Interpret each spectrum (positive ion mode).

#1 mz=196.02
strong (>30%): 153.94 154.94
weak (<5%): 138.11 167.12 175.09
Reads as inorganic or metal-containing ion. It comes off at 21.2 min.

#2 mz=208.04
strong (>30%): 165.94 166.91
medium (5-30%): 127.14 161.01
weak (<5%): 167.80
Reads as inorganic or metal-containing ion. A better scan would help confirm this. It comes off at 21.2 min.

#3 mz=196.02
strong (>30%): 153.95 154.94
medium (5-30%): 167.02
Reads as inorganic or metal-containing ion. It comes off at 21.2 min.

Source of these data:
Sample origin: Thalassiosira pseudonana
Acquired on: Thermo Scientific LTQ FT Ultra
Extract: 90:10 water:acetonitrile
Method: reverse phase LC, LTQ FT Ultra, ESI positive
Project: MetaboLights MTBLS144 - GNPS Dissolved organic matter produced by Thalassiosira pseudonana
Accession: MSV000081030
